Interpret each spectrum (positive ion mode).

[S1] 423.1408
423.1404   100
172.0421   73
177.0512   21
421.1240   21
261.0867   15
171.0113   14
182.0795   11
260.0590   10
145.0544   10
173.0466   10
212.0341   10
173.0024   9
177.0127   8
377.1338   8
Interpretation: Neutral losses: CH2O2 to 377.1338, C6H10O5 to 261.0867. Ranked ion formulas (unconfirmed): C20H27N2O4S2+ (score 0.39, explains 96%). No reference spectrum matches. Eluted at 42 s.

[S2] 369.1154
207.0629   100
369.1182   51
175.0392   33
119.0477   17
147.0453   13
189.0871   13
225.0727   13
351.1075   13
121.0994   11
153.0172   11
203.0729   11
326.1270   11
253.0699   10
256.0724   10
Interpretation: Ion formula C17H21O9+; adduct and structure open. This scan alone may not settle the call. Much of the strong signal is not assigned to this ion. Eluted at 199 s.

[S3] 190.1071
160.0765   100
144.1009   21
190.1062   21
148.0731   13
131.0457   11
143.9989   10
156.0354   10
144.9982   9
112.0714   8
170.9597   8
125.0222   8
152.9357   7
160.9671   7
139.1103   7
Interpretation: Ion formula probably C8H16NO4+. This spectrum alone may not be enough to confirm it. Much of the strong signal is not assigned to this ion. Eluted at 47 s.

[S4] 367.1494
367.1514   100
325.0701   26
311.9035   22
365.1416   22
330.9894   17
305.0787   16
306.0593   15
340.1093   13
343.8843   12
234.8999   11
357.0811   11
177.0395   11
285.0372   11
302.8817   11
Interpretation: Ion formula probably C20H24NaO5+. This scan alone may not settle the call. Much of the strong signal is not assigned to this ion. Eluted at 433 s.

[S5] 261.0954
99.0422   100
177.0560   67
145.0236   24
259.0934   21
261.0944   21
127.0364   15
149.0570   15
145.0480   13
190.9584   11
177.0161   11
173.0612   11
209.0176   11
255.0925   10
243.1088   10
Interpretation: Neutral losses: C6H10O5 to 99.0422. No formula scored well. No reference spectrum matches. Eluted at 101 s.

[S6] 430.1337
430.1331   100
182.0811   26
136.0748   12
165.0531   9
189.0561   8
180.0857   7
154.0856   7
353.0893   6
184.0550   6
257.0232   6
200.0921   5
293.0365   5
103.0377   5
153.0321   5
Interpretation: Fragments with one fitting formula: 103.0377 C4H7O3+. No formula scored well. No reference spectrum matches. Eluted at 65 s.

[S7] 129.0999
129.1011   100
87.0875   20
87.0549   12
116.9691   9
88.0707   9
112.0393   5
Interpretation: Fragments with one fitting formula: 87.0549 C3H7N2O+. No formula scored well. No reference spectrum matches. Eluted at 841 s.

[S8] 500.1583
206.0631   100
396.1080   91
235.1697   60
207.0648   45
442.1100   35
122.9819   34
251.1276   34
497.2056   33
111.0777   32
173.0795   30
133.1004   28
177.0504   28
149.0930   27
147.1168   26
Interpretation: Fragments with one fitting formula: 147.1168 C11H15+. No formula scored well. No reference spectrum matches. Eluted at 199 s.

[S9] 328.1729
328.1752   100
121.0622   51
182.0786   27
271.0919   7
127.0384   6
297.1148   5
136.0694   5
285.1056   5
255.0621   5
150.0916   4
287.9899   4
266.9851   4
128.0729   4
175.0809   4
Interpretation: No formula scored well. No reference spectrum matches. Eluted at 25 s.

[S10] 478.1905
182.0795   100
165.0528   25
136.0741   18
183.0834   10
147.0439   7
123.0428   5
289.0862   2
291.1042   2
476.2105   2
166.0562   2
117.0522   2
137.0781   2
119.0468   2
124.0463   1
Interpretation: Ion formula probably C20H32NO12+. Confidence 0.74. Eluted at 26 s.
Fragment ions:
m/z 182.0795 C9H12NO3+
m/z 147.0439 C9H7O2+
m/z 136.0741 C8H10NO+
m/z 123.0428 C7H7O2+

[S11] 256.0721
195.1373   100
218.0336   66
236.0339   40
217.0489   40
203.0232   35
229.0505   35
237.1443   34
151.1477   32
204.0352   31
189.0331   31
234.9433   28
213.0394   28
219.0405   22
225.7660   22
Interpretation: No formula scored well. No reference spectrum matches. Eluted at 292 s.

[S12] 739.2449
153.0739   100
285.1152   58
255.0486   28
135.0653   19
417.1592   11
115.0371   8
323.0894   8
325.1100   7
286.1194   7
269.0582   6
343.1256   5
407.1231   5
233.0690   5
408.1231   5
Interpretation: C27H47O23+; most likely C27H46O23 as [M+H]+. No structure assigned. This scan alone may not settle the call. Confidence 0.74. Eluted at 30 s.
Ranked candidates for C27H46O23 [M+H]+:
COC1C(C(=O)O)OC(OC2C(OC3COC(OC(CO)C(O)C(O)CO)C(O)C3O)OCC(OC3OCC(O)C(O)C3O)C2O)C(O)C1O (0.06)
COC1C(C(=O)O)OC(OC2C(OC3COC(OC4COC(OC(CO)C(O)C(O)CO)C(O)C4O)C(O)C3O)OCC(O)C2O)C(O)C1O (in silico) (0.04)
other (0.90)
Fragment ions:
m/z 417.1592 C15H29O13+
m/z 343.1256 C12H23O11+
m/z 325.1100 C12H21O10+
m/z 323.0894 C19H15O5+
m/z 285.1152 C10H21O9+
m/z 255.0486 C11H11O7+
m/z 135.0653 C5H11O4+

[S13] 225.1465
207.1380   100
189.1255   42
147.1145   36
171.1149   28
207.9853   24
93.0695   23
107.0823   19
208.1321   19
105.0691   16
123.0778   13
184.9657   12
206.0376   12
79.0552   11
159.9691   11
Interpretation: Ion formula probably C13H21O3+. Another ion of the same compound would help confirm this. Confidence 0.70. Eluted at 302 s.
Fragment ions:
m/z 207.1380 C13H19O2+
m/z 189.1255 C13H17O+
m/z 105.0691 C8H9+
m/z 93.0695 C7H9+
m/z 79.0552 C6H7+

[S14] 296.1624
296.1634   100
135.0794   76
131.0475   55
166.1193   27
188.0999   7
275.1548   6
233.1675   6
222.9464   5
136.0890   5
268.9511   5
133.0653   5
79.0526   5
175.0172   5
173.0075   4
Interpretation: Ion formula C19H22NO2+; adduct and structure open. This scan alone may not settle the call. Eluted at 343 s.

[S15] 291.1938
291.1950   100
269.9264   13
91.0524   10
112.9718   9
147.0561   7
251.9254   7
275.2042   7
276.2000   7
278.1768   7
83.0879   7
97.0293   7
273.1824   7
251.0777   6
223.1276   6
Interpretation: Ion formula C18H27O3+; adduct and structure open. This scan alone may not settle the call. Eluted at 387 s.

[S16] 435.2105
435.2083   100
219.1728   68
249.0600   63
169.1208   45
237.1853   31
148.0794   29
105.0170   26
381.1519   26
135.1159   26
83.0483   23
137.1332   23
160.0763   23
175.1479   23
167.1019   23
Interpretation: Fragments with one fitting formula: 137.1332 C10H17+, 105.0170 C3H5O4+. No formula scored well. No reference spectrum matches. Eluted at 137 s.

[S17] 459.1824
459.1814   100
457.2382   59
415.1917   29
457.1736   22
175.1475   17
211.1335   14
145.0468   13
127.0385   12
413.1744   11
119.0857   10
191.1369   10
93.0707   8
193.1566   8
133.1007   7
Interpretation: Neutral losses: CO2 to 415.1917, CH2O2 to 413.1744. Fragments with one fitting formula: 119.0857 C9H11+, 93.0707 C7H9+. No formula scored well. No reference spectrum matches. Eluted at 130 s.

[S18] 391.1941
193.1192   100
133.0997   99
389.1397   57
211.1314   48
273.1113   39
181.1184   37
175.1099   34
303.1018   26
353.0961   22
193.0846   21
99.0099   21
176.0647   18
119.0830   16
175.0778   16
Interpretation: Neutral losses: C6H12O6 to 211.1314. No formula scored well. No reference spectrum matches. Eluted at 108 s.

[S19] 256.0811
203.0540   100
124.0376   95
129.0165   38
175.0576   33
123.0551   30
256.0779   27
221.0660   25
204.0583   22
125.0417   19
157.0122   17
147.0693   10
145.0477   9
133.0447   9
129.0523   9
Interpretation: Ion formula probably C11H14NO6+. Confidence 0.68. Eluted at 20 s.
Ranked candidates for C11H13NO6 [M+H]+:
ribosylnicotinic acid, O=C([O-])c1ccc[n+](C2OC(CO)C(O)C2O)c1 (0.30)
other (0.70)
Fragment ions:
m/z 203.0540 C8H11O6+
m/z 157.0122 C6H5O5+

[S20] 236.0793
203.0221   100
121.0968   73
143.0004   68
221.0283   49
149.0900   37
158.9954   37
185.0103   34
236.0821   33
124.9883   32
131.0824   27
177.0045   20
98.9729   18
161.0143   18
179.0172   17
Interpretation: Neutral losses: C3H9N to 177.0045. No formula scored well. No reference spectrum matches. Eluted at 187 s.

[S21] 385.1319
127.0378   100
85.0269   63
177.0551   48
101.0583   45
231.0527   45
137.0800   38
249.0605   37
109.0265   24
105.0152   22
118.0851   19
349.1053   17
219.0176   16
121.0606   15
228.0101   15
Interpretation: Fragments with one fitting formula: 118.0851 C5H12NO2+. No formula scored well. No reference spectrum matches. Eluted at 31 s.

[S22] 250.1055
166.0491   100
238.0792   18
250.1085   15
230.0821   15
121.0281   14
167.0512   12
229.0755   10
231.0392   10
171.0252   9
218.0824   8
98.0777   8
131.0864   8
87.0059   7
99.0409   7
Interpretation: Ranked ion formulas (unconfirmed): C13H16NO4+ (score 0.24, explains 39%). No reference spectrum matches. Eluted at 193 s.

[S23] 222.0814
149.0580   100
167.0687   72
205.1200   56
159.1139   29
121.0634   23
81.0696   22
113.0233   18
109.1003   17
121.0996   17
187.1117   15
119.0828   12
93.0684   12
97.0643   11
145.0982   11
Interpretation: No formula scored well. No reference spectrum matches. Eluted at 113 s.

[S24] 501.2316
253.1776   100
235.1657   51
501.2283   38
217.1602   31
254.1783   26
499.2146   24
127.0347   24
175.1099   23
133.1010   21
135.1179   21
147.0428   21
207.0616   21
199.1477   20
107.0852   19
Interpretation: Ion formula probably C24H37O11+. Eluted at 191 s.

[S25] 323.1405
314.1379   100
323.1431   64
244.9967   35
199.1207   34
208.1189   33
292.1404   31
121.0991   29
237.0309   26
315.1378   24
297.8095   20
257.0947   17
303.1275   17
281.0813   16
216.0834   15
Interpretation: No formula scored well. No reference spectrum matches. Eluted at 221 s.

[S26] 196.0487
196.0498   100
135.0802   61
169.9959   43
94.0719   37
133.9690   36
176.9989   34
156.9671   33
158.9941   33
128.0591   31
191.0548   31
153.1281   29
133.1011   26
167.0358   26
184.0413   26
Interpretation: No formula scored well. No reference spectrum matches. Eluted at 125 s.

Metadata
Organism or sample type: Citrus sinensis
Instrument: maXis 4G
Preparation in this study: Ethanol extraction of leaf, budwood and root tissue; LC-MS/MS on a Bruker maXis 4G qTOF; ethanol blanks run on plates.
This injection: health: Survivor; setting: orchard grove; strain: Parson Brown scion; genotype: rootstock Sour Orange; extract: ethanol; disease rating: 2; material: Leaf
Title: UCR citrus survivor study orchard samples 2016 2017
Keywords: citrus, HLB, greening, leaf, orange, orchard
